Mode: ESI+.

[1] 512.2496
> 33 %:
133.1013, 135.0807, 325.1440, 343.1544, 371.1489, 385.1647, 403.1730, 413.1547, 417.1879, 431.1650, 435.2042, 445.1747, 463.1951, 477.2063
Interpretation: Likely formula C25H34O10 ([M+NH4]+, ion C25H38NO10+). tR 9.4 min.
Fragment ions: 435.2042 = C23H31O8+; 385.1647 = C22H25O6+; 135.0807 = C9H11O+; 133.1013 = C10H13+

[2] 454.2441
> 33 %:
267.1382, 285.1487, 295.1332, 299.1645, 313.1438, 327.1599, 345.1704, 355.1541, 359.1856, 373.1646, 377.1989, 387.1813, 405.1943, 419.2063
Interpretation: Likely formula C23H32O8 ([M+NH4]+, ion C23H36NO8+). tR 9.4 min.
Fragment ions: 387.1813 = C22H27O6+; 373.1646 = C21H25O6+; 359.1856 = C21H27O5+; 355.1541 = C21H23O5+; 345.1704 = C20H25O5+; 327.1599 = C20H23O4+

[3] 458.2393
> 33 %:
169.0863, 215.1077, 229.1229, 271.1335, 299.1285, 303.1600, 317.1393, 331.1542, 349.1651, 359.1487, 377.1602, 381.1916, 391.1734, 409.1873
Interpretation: Likely formula C22H32O9 ([M+NH4]+, ion C22H36NO9+). tR 9.4 min.
Fragment ions: 409.1873 = C21H29O8+; 381.1916 = C20H29O7+; 377.1602 = C20H25O7+; 349.1651 = C19H25O6+; 331.1542 = C19H23O5+; 229.1229 = C15H17O2+; 215.1077 = C14H15O2+; 169.0863 = C9H13O3+

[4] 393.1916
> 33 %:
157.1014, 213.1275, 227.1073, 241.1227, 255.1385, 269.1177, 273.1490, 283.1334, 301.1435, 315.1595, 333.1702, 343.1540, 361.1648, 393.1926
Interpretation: Likely formula C21H28O7 ([M+H]+, ion C21H29O7+). tR 9.5 min.
Fragment ions: 393.1926 = precursor; 361.1648 = C20H25O6+; 343.1540 = C20H23O5+; 333.1702 = C19H25O5+; 315.1595 = C19H23O4+; 301.1435 = C18H21O4+; 283.1334 = C18H19O3+; 273.1490 = C17H21O3+; 255.1385 = C17H19O2+; 241.1227 = C16H17O2+; 227.1073 = C15H15O2+; 213.1275 = C15H17O+; 157.1014 = C12H13+

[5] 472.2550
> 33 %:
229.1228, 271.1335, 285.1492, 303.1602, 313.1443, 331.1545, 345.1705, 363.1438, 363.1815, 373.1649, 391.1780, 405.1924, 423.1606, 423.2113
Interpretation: Composition C23H38NO9+; not identified further. tR 9.5 min.
Fragment ions: 405.1924 = C22H29O7+; 391.1780 = C21H27O7+; 373.1649 = C21H25O6+; 363.1815 = C20H27O6+; 345.1705 = C20H25O5+; 229.1228 = C15H17O2+

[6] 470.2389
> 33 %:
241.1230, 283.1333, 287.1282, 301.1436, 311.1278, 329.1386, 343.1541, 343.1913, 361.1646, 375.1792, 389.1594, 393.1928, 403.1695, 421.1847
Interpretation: Likely formula C23H32O9 ([M+NH4]+, ion C23H36NO9+). tR 9.5 min.

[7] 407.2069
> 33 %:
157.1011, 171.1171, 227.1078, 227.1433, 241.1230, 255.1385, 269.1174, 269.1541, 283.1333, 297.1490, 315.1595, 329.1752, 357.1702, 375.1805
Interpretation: Likely formula C22H30O7 ([M+H]+, ion C22H31O7+). tR 9.5 min.
Fragment ions: 375.1805 = C21H27O6+; 357.1702 = C21H25O5+; 329.1752 = C20H25O4+; 315.1595 = C19H23O4+; 297.1490 = C19H21O3+; 269.1541 = C18H21O2+; 255.1385 = C17H19O2+; 241.1230 = C16H17O2+; 227.1433 = C16H19O+; 227.1078 = C15H15O2+; 171.1171 = C13H15+; 157.1011 = C12H13+

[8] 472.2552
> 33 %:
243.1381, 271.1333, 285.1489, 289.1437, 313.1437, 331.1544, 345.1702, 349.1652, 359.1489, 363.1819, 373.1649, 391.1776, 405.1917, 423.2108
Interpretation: Likely formula C23H34O9 ([M+NH4]+, ion C23H38NO9+). tR 9.6 min.
Fragment ions: 405.1917 = C22H29O7+; 391.1776 = C21H27O7+; 373.1649 = C21H25O6+; 363.1819 = C20H27O6+; 359.1489 = C20H23O6+; 345.1702 = C20H25O5+; 243.1381 = C16H19O2+

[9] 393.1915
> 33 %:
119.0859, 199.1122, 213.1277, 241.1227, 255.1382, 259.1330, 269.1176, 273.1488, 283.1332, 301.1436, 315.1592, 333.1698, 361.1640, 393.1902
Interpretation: Likely formula C21H28O7 ([M+H]+, ion C21H29O7+). tR 9.6 min.
Fragment ions: 393.1902 = precursor; 333.1698 = C19H25O5+; 315.1592 = C19H23O4+; 301.1436 = C18H21O4+; 283.1332 = C18H19O3+; 273.1488 = C17H21O3+; 259.1330 = C16H19O3+; 255.1382 = C17H19O2+; 241.1227 = C16H17O2+; 213.1277 = C15H17O+; 199.1122 = C14H15O+; 119.0859 = C9H11+

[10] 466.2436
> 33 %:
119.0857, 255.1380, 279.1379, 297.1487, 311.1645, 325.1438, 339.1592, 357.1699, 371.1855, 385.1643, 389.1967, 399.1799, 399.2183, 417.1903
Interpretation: Likely formula C24H32O8 ([M+NH4]+, ion C24H36NO8+). tR 9.7 min.
Fragment ions: 389.1967 = C22H29O6+; 371.1855 = C22H27O5+; 357.1699 = C21H25O5+; 339.1592 = C21H23O4+; 255.1380 = C17H19O2+; 119.0857 = C9H11+

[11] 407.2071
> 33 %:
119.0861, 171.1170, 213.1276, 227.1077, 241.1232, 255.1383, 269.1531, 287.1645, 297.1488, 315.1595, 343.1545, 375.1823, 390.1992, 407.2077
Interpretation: Likely formula C22H30O7 ([M+H]+, ion C22H31O7+). tR 9.7 min.
Fragment ions: 407.2077 = precursor; 375.1823 = C21H27O6+; 343.1545 = C20H23O5+; 315.1595 = C19H23O4+; 297.1488 = C19H21O3+; 287.1645 = C18H23O3+; 255.1383 = C17H19O2+; 241.1232 = C16H17O2+; 227.1077 = C15H15O2+; 213.1276 = C15H17O+; 171.1170 = C13H15+; 119.0861 = C9H11+

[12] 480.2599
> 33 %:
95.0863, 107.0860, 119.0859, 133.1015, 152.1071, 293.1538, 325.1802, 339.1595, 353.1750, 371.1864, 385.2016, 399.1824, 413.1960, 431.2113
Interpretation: Composition C25H38NO8+; not identified further. tR 9.7 min.
Fragment ions: 413.1960 = C24H29O6+; 399.1824 = C23H27O6+; 385.2016 = C23H29O5+; 371.1864 = C22H27O5+; 353.1750 = C22H25O4+; 152.1071 = C9H14NO+; 133.1015 = C10H13+; 119.0859 = C9H11+; 107.0860 = C8H11+; 95.0863 = C7H11+

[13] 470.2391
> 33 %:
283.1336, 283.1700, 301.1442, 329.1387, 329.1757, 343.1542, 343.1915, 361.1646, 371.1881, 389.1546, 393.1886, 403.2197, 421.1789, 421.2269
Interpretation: Composition C23H36NO9+; not identified further. This scan alone may not settle the call. tR 9.7 min.

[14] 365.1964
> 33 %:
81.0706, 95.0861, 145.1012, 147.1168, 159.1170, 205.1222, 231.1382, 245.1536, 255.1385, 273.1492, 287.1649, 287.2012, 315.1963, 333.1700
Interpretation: Likely formula C20H28O6 ([M+H]+, ion C20H29O6+). tR 9.7 min.
Fragment ions: 333.1700 = C19H25O5+; 287.2012 = C19H27O2+; 287.1649 = C18H23O3+; 273.1492 = C17H21O3+; 255.1385 = C17H19O2+; 245.1536 = C16H21O2+; 231.1382 = C15H19O2+; 205.1222 = C13H17O2+; 159.1170 = C12H15+; 147.1168 = C11H15+; 145.1012 = C11H13+; 95.0861 = C7H11+; 81.0706 = C6H9+

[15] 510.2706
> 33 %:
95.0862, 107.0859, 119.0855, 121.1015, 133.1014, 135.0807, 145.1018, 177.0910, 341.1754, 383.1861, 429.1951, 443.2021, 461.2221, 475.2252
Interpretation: Best ion formula, uncertain: C26H40NO9+. tR 9.7 min.
Fragment ions: 383.1861 = C23H27O5+; 177.0910 = C11H13O2+; 145.1018 = C11H13+; 135.0807 = C9H11O+; 133.1014 = C10H13+; 121.1015 = C9H13+; 119.0855 = C9H11+; 107.0859 = C8H11+; 95.0862 = C7H11+

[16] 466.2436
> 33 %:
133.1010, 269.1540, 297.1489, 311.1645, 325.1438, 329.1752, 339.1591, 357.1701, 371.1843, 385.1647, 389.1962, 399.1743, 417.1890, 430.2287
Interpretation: Composition C24H36NO8+; not identified further. tR 9.8 min.
Fragment ions: 389.1962 = C22H29O6+; 385.1647 = C22H25O6+; 357.1701 = C21H25O5+; 339.1591 = C21H23O4+; 329.1752 = C20H25O4+; 269.1540 = C18H21O2+; 133.1010 = C10H13+

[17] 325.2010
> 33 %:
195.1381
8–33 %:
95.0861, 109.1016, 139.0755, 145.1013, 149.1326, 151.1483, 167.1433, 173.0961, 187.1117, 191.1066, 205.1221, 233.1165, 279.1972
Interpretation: Likely formula C18H28O5 ([M+H]+, ion C18H29O5+). tR 9.8 min.
Fragment ions: 279.1972 = C17H27O3+; 195.1381 = C12H19O2+; 191.1066 = C12H15O2+; 173.0961 = C12H13O+; 167.1433 = C11H19O+; 151.1483 = C11H19+; 149.1326 = C11H17+; 145.1013 = C11H13+; 139.0755 = C8H11O2+; 109.1016 = C8H13+; 95.0861 = C7H11+

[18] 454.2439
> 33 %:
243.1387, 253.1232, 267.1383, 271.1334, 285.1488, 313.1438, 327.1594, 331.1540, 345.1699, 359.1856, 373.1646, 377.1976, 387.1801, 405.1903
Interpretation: Composition C23H36NO8+; not identified further. tR 9.9 min.
Fragment ions: 377.1976 = C21H29O6+; 373.1646 = C21H25O6+; 359.1856 = C21H27O5+; 345.1699 = C20H25O5+; 327.1594 = C20H23O4+; 243.1387 = C16H19O2+

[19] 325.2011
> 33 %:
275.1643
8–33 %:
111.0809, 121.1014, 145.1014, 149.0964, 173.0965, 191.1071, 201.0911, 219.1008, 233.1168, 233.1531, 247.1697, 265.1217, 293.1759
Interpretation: Likely formula C18H28O5 ([M+H]+, ion C18H29O5+). tR 9.9 min.
Fragment ions: 293.1759 = C17H25O4+; 275.1643 = C17H23O3+; 247.1697 = C16H23O2+; 191.1071 = C12H15O2+; 173.0965 = C12H13O+; 149.0964 = C10H13O+; 145.1014 = C11H13+; 121.1014 = C9H13+; 111.0809 = C7H11O+

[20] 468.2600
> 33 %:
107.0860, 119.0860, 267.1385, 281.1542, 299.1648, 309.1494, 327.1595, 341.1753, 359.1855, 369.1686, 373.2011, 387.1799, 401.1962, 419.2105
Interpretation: Likely formula C24H34O8 ([M+NH4]+, ion C24H38NO8+). tR 9.9 min.
Fragment ions: 401.1962 = C23H29O6+; 373.2011 = C22H29O5+; 359.1855 = C21H27O5+; 341.1753 = C21H25O4+; 119.0860 = C9H11+; 107.0860 = C8H11+

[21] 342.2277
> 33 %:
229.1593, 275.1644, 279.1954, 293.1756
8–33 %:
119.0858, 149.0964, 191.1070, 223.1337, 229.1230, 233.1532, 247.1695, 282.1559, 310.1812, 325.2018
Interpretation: Best ion formula, uncertain: C18H32NO5+. tR 10.0 min.
Fragment ions: 325.2018 = C18H29O5+; 293.1756 = C17H25O4+; 275.1644 = C17H23O3+; 247.1695 = C16H23O2+; 229.1593 = C16H21O+; 229.1230 = C15H17O2+; 223.1337 = C13H19O3+; 149.0964 = C10H13O+; 119.0858 = C9H11+

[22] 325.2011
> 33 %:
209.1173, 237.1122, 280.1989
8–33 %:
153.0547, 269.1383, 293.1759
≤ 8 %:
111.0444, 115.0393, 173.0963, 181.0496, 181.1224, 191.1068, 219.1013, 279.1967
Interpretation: Likely formula C18H28O5 ([M+H]+, ion C18H29O5+). tR 10.1 min.
Fragment ions: 293.1759 = C17H25O4+; 237.1122 = C13H17O4+; 209.1173 = C12H17O3+; 191.1068 = C12H15O2+; 181.0496 = C9H9O4+; 153.0547 = C8H9O3+; 111.0444 = C6H7O2+

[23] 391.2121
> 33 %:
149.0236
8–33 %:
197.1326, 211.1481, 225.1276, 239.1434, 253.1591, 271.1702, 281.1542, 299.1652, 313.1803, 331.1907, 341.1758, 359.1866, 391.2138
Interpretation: Likely formula C22H30O6 ([M+H]+, ion C22H31O6+). tR 10.2 min.
Fragment ions: 391.2138 = precursor; 359.1866 = C21H27O5+; 341.1758 = C21H25O4+; 331.1907 = C20H27O4+; 313.1803 = C20H25O3+; 299.1652 = C19H23O3+; 281.1542 = C19H21O2+; 271.1702 = C18H23O2+; 253.1591 = C18H21O+; 239.1434 = C17H19O+; 225.1276 = C16H17O+; 211.1481 = C16H19+; 197.1326 = C15H17+; 149.0236 = C8H5O3+

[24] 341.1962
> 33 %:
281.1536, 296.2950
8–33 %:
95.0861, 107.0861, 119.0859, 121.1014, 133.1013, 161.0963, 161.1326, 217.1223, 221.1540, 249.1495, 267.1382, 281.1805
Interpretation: Best ion formula, uncertain: C18H29O6+. tR 10.2 min.
Fragment ions: 249.1495 = C15H21O3+; 221.1540 = C14H21O2+; 161.1326 = C12H17+; 161.0963 = C11H13O+; 133.1013 = C10H13+; 121.1014 = C9H13+; 119.0859 = C9H11+; 107.0861 = C8H11+; 95.0861 = C7H11+

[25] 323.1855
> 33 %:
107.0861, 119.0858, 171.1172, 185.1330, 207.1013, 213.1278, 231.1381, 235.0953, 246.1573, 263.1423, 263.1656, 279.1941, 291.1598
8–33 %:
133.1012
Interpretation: Likely formula C18H26O5 ([M+H]+, ion C18H27O5+). tR 10.2 min.
Fragment ions: 291.1598 = C17H23O4+; 263.1656 = C16H23O3+; 231.1381 = C15H19O2+; 213.1278 = C15H17O+; 185.1330 = C14H17+; 171.1172 = C13H15+; 133.1012 = C10H13+; 119.0858 = C9H11+; 107.0861 = C8H11+

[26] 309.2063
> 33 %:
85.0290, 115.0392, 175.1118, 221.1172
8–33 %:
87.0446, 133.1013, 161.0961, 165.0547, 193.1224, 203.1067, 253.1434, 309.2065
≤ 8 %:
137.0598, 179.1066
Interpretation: Likely formula C18H28O4 ([M+H]+, ion C18H29O4+). tR 10.3 min.
Fragment ions: 309.2065 = precursor; 253.1434 = C14H21O4+; 221.1172 = C13H17O3+; 193.1224 = C12H17O2+; 179.1066 = C11H15O2+; 175.1118 = C12H15O+; 165.0547 = C9H9O3+; 161.0961 = C11H13O+; 137.0598 = C8H9O2+; 133.1013 = C10H13+; 115.0392 = C5H7O3+; 87.0446 = C4H7O2+; 85.0290 = C4H5O2+

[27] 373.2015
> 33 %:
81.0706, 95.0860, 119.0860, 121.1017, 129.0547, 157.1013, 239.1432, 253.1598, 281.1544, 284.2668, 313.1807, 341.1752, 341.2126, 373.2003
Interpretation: Composition C22H29O5+; not identified further. tR 10.5 min.
Fragment ions: 373.2003 = precursor; 341.1752 = C21H25O4+; 313.1807 = C20H25O3+; 281.1544 = C19H21O2+; 253.1598 = C18H21O+; 239.1432 = C17H19O+; 157.1013 = C12H13+; 129.0547 = C6H9O3+; 121.1017 = C9H13+; 119.0860 = C9H11+; 95.0860 = C7H11+; 81.0706 = C6H9+

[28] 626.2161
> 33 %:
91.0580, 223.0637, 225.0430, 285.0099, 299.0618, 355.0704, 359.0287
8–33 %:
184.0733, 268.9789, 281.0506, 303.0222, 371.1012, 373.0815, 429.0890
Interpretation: Reads as siloxane background ion. tR 10.5 min.

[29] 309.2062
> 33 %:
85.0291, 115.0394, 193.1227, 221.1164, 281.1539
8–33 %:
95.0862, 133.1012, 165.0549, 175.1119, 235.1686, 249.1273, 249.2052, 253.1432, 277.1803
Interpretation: Likely formula C18H28O4 ([M+H]+, ion C18H29O4+). tR 10.6 min.
Fragment ions: 277.1803 = C17H25O3+; 193.1227 = C12H17O2+; 175.1119 = C12H15O+; 165.0549 = C9H9O3+; 133.1012 = C10H13+; 115.0394 = C5H7O3+; 95.0862 = C7H11+; 85.0291 = C4H5O2+

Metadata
Source given for the study: environmental samples
Acquired on: Q Exactive
Preparation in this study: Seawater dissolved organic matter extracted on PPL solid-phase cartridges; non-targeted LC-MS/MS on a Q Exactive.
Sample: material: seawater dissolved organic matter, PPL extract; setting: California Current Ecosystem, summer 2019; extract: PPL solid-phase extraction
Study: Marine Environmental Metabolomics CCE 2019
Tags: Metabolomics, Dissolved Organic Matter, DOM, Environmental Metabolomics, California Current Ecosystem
